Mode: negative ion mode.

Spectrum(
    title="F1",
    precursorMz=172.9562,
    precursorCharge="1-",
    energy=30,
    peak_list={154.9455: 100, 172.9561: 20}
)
Best ion formula, uncertain: C7H3Cl2O-. May be an in-source fragment. RT 0.2 min.

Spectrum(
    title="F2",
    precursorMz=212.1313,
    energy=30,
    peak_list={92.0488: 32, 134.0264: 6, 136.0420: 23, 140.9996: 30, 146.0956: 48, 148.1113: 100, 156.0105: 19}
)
Not annotated. The spectrum may be mixed. RT 0.1 min.

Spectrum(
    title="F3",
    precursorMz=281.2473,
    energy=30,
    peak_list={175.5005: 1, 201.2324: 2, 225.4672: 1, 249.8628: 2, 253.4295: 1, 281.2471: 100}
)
Best ion formula, uncertain: C18H33O2-. This scan alone may not settle the call. RT 0.3 min.

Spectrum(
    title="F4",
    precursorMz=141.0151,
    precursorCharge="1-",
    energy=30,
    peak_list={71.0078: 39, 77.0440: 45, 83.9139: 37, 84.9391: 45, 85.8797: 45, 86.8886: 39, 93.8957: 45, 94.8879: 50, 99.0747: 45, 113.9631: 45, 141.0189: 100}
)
Likely inorganic or metal-containing ion. RT 0.1 min.

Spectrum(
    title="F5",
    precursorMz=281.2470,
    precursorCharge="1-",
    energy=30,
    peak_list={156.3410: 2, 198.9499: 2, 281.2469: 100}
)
Best ion formula, uncertain: C18H33O2-. This scan alone may not settle the call. RT 0.2 min.

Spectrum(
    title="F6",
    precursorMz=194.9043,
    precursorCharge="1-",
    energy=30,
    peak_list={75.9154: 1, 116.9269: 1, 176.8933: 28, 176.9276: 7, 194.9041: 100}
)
Likely inorganic or metal-containing ion. RT 0.0 min.

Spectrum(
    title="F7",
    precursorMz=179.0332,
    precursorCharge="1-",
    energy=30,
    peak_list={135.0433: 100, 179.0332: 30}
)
Ion C9H7O4-, likely [M-H]- of C9H8O4; structure open. This scan alone may not settle the call. RT 0.4 min.
Peak formulas, by exact mass: 135.0433 C8H7O2- loss of CO2; 179.0332 C9H7O4- precursor

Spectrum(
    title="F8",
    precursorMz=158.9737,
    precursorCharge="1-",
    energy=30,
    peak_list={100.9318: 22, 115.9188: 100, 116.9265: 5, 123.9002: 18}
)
Likely inorganic or metal-containing ion. RT 0.1 min.

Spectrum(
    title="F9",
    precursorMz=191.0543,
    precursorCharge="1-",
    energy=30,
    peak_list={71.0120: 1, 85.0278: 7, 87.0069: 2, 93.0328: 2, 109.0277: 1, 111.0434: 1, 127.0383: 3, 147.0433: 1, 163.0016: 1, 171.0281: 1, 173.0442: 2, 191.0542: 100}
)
The ion is C7H11O6-. This scan alone may not settle the call. RT 0.4 min.

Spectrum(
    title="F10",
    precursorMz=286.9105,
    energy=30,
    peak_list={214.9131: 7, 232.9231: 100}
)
Likely metal adduct ion. RT 0.3 min.

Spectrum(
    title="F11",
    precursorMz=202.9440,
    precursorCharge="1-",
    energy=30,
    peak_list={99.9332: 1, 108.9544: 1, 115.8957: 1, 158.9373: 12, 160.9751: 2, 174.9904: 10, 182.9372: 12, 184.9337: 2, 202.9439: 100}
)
Likely inorganic or metal-containing ion. RT 0.2 min.

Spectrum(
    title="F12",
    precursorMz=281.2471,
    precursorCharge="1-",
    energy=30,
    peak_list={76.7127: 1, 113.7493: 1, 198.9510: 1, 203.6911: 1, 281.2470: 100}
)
Best ion formula, uncertain: C18H33O2-. This scan alone may not settle the call. RT 0.1 min.

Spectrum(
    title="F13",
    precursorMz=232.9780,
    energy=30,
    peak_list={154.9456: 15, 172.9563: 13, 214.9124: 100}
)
Likely inorganic or metal-containing ion. The spectrum may be mixed. RT 0.1 min.

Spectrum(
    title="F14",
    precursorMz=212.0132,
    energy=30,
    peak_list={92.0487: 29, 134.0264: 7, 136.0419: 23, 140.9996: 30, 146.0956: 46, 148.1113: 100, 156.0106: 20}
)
Unknown. The spectrum may be mixed. RT 0.3 min.

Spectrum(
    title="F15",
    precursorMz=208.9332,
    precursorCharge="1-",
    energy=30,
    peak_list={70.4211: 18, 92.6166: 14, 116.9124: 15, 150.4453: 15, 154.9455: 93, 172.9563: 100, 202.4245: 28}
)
Ion C7H4Cl3O-, likely [M-H]- of C7H5Cl3O; structure open. This scan alone may not settle the call. RT 0.3 min.
Peak formulas, by exact mass: 172.9563 C7H3Cl2O- loss of HCl

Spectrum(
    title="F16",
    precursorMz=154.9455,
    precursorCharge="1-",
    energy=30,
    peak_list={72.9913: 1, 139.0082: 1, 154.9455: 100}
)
Best ion formula, uncertain: C7HCl2-. May be an in-source fragment. RT 0.0 min.

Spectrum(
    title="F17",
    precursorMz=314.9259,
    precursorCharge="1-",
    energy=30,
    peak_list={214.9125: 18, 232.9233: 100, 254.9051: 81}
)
Likely inorganic or metal-containing ion. RT 0.1 min.

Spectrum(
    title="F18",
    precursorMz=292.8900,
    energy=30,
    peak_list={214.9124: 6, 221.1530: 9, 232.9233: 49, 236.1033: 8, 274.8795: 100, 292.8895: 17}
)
Likely inorganic or metal-containing ion. RT 0.3 min.

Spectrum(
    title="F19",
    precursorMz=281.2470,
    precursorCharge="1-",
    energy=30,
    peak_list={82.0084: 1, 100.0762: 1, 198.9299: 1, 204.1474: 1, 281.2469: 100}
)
Best ion formula, uncertain: C18H33O2-. RT 0.0 min.

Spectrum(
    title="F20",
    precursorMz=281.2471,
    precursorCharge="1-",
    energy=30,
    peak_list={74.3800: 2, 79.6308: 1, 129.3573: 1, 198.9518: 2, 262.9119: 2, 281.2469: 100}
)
Best ion formula, uncertain: C18H33O2-. This scan alone may not settle the call. RT 0.2 min.

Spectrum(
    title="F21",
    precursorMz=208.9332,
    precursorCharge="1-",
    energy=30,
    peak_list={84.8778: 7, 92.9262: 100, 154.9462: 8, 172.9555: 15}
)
Best ion formula, uncertain: C7H4Cl3O-. This scan alone may not settle the call. Some main peaks are unassigned, so the spectrum may be mixed. RT 0.4 min.

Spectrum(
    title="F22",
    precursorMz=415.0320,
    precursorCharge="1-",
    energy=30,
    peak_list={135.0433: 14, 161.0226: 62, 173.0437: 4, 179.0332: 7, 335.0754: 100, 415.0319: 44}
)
Best ion formula, uncertain: C16H15O11S-. RT 0.4 min.
Peak formulas, by exact mass: 135.0433 C8H7O2-; 161.0226 C9H5O3-; 173.0437 C7H9O5-; 179.0332 C9H7O4-; 335.0754 C16H15O8- loss of SO3; 415.0319 C16H15O11S- precursor
Candidates for C16H16O11S [M-H]-, with the chance of each: O=C(C=Cc1ccc(O)c(O)c1)OC1CC(C(=O)O)=CC(O)C1OS(=O)(=O)O (27%); none of these (73%)

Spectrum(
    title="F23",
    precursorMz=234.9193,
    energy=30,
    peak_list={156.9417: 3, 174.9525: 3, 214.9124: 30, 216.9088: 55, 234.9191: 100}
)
Mass differences fit H2O to 216.9088, HF to 214.9124. RT 0.0 min.

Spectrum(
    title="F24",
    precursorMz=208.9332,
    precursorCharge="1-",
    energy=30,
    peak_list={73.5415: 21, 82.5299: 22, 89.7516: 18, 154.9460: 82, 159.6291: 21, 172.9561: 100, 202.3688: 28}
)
The ion is C7H4Cl3O-. This scan alone may not settle the call. RT 0.1 min.

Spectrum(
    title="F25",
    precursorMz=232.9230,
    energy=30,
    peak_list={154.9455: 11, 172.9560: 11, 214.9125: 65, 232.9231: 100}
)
Likely inorganic or metal-containing ion. RT 0.1 min.

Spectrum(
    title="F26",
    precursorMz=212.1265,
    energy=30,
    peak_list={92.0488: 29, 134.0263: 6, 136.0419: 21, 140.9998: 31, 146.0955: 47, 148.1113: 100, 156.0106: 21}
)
Mass differences fit CH2O2 + H2O to 148.1113. The spectrum may be mixed. RT 0.2 min.

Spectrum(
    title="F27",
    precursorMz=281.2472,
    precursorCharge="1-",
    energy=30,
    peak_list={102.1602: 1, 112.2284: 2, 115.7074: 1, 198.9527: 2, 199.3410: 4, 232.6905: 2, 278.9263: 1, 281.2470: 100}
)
Best ion formula, uncertain: C18H33O2-. This scan alone may not settle the call. RT 0.1 min.

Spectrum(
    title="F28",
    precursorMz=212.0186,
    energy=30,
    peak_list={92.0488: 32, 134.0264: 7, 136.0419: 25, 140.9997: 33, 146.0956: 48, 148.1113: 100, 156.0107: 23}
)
No annotation. The spectrum may be mixed. RT 0.3 min.

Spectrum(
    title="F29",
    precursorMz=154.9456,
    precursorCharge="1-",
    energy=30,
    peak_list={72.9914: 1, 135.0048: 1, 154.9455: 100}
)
Best ion formula, uncertain: C7HCl2-. May be an in-source fragment. RT 0.2 min.

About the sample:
Organism or sample type: Homo sapiens
Mass spectrometer: Thermo Q Exactive Plus Orbitrap
Sample metadata: method: CSH, negative mode; time: time point 14; material: jejunum lumen supernatant; factor: Time point 14
Title: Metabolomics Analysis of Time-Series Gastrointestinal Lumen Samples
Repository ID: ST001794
